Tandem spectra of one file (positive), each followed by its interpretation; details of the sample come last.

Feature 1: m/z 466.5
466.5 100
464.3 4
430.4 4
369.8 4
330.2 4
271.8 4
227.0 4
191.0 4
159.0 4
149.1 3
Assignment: Best ion formula, uncertain: C32H68N+. A better scan would help confirm this. tR 10.0 min.

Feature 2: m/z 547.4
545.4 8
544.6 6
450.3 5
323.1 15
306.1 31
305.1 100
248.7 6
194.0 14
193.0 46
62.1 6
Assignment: Best ion formula, uncertain: C33H55O6+. A better scan would help confirm this. tR 10.3 min.
Structure candidates for C33H54O6 [M+H]+, most likely first: Tris(2-ethylhexyl)trimellitate, CCCCC(CC)COC(=O)c1ccc(C(=O)OCC(CC)CCCC)c(C(=O)OCC(CC)CCCC)c1 25%; trioctyl benzene-1,2,4-tricarboxylate, CCCCCCCCOC(=O)c1ccc(C(=O)OCCCCCCCC)c(C(=O)OCCCCCCCC)c1 11%; CCCCCC(C)COC(=O)c1ccc(C(=O)OCCC(C)CCCC)c(C(=O)OCCCCC(C)CC)c1 3%; not listed 61%

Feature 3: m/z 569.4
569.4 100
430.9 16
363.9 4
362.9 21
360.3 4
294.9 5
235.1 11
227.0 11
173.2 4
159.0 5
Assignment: The ion is C33H54NaO6+. This ion alone may not settle the call. tR 10.3 min.

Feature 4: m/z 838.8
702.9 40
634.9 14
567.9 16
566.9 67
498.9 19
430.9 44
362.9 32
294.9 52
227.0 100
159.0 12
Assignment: Reads as salt cluster ion (C12H8O20F6Na11+). A better scan would help confirm this. tR 10.3 min.

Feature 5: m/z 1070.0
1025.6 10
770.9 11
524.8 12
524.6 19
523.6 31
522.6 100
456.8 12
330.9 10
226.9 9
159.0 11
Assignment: Best ion formula, uncertain: C69H130NO6+. The selected precursor is its M+1 isotope peak. tR 10.4 min.

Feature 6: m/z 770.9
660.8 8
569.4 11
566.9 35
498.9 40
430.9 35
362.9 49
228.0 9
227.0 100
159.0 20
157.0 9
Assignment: Reads as salt cluster ion (C11H7O18F6Na10+). A better scan would help confirm this. tR 10.4 min.

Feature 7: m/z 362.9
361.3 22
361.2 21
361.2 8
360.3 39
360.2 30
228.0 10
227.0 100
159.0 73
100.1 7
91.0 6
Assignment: Likely inorganic or metal-containing ion. A better scan would help confirm this. tR 10.5 min.

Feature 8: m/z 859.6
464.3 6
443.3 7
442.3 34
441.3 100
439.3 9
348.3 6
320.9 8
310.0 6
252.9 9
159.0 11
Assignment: The ion is C52H84NaO8+. A better scan would help confirm this. tR 10.7 min.

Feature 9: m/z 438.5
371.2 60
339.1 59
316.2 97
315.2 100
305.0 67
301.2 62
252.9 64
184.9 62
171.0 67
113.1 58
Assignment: Best ion formula, uncertain: C30H64N+. A better scan would help confirm this. tR 10.7 min.

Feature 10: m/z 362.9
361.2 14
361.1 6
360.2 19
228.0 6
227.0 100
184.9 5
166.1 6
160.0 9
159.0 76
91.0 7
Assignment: Likely inorganic or metal-containing ion. tR 11.0 min.

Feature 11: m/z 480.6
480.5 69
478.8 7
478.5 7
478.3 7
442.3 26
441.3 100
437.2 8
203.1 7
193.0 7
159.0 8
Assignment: Best ion formula, uncertain: C33H70N+. A better scan would help confirm this. tR 11.1 min.

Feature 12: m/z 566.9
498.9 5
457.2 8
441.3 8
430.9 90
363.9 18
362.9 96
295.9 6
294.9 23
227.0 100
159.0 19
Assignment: Likely inorganic or metal-containing ion. tR 11.2 min.

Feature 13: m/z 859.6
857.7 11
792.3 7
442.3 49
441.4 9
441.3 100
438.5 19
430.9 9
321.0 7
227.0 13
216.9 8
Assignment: Tentatively Diisononyl phthalate, CC(C)CCCCCCOC(=O)c1ccccc1C(=O)OCCCCCCC(C)C or a related isomer (C26H42O4, [2M+Na]+). This ion alone may not settle the call. tR 11.3 min.

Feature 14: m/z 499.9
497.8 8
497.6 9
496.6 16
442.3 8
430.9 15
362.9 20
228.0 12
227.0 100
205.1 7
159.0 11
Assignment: Likely inorganic or metal-containing ion. tR 11.4 min.

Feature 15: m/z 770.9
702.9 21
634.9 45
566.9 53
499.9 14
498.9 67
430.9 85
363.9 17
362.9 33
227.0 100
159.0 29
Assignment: Reads as salt cluster ion (C11H7O18F6Na10+). tR 11.5 min.

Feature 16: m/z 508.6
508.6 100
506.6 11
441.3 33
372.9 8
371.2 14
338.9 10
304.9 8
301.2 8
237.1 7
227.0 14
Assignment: The ion is C35H74N+. A better scan would help confirm this. tR 11.5 min.

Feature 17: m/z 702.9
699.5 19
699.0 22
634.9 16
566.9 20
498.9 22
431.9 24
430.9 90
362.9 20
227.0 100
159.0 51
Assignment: Reads as salt cluster ion (C10H6O16F6Na9+). tR 11.6 min.

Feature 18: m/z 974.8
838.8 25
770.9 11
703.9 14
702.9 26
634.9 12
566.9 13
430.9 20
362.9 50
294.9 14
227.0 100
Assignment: Best ion formula, uncertain: C63H108NO6+. tR 11.7 min.

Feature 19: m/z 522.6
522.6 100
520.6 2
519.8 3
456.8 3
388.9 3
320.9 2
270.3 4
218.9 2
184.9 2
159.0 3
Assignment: Best ion formula, uncertain: C36H76N+. A better scan would help confirm this. tR 11.7 min.

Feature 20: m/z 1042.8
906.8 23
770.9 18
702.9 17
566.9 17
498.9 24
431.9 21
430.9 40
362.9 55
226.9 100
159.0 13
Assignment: Best ion formula, uncertain: C64H109NNaO8+. This ion alone may not settle the call. tR 11.8 min.

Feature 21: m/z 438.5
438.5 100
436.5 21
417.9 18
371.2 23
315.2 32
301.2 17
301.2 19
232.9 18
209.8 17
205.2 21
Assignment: Best ion formula, uncertain: C30H64N+. A better scan would help confirm this. tR 11.8 min.

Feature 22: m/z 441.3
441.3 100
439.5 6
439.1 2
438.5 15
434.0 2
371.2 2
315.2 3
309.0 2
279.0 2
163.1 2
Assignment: Best ion formula, uncertain: C26H42NaO4+. A better scan would help confirm this. tR 11.8 min.

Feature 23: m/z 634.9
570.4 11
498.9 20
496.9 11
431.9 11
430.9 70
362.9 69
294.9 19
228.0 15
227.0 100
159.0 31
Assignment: Likely inorganic or metal-containing ion. tR 11.8 min.

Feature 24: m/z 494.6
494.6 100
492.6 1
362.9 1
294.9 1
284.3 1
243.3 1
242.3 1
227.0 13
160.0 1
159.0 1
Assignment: Best ion formula, uncertain: C34H72N+. May be an in-source fragment. tR 12.0 min.

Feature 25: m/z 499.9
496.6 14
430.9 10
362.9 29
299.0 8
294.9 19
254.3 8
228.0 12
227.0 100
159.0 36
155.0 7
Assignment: Likely inorganic or metal-containing ion. tR 12.1 min.

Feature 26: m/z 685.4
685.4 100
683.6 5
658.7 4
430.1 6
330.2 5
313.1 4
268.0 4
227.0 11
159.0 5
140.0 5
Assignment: The ion is C42H63NaO4P+. This ion alone may not settle the call. tR 12.1 min.

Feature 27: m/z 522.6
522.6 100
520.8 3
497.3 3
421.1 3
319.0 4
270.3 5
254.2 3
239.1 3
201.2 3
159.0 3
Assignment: Best ion formula, uncertain: C36H76N+. A better scan would help confirm this. tR 12.2 min.

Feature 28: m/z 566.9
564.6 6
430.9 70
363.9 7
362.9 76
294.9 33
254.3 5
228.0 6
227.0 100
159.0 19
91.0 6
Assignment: Likely inorganic or metal-containing ion. tR 12.3 min.

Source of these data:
Sample origin: Cyanobacteria
MS platform: maXis
Preparation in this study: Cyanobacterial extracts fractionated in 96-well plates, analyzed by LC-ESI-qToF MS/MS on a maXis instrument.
This injection: method: LC-ESI-qToF MS/MS, maXis
Data set: Cyanobacteria
